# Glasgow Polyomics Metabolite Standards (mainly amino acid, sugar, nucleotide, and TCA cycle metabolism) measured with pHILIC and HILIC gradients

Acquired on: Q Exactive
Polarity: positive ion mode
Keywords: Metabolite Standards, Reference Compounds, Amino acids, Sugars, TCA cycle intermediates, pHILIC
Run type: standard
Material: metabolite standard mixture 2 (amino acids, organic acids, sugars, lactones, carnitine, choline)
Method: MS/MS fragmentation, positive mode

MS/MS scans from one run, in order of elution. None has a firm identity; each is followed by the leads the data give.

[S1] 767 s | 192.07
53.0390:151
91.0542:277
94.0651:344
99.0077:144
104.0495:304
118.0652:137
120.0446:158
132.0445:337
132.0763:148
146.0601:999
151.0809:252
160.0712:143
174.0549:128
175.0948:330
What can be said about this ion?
By mass alone: 118.0652 C8H8N+, 53.0390 C4H5+. No confident formula. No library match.

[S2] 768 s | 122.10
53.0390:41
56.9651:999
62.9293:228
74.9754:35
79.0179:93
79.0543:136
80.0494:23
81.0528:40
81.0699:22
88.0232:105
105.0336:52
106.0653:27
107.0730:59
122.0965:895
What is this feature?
No confident formula. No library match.

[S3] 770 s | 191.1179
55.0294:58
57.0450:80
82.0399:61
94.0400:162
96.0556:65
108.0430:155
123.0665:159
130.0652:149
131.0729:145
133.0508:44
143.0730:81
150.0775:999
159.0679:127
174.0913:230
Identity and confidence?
By mass alone: 150.0775 C6H8N5+, 130.0652 C9H8N+, 123.0665 C5H7N4+, 57.0450 C2H5N2+, 55.0294 C2H3N2+. No confident formula. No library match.

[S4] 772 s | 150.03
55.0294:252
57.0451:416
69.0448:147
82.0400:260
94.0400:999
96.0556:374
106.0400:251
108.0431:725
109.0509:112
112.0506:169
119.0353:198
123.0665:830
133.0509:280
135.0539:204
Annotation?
By mass alone: 106.0400 C5H4N3+, 94.0400 C4H4N3+, 55.0294 C2H3N2+. No confident formula. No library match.

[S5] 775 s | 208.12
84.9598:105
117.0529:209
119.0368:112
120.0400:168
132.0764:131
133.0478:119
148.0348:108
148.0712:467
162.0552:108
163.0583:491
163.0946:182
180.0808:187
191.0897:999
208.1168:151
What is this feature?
No confident formula. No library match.

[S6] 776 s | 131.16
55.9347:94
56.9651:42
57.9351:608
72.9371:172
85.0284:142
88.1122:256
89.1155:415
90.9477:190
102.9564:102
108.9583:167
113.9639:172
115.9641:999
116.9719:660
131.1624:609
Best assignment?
No confident formula. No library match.

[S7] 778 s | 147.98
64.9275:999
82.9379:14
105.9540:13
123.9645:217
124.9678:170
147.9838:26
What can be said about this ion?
Likely inorganic or metal-containing ion.

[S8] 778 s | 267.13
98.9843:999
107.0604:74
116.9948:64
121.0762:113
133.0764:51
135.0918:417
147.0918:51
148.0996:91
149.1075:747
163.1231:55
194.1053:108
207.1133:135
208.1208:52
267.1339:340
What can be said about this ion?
No confident formula. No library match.
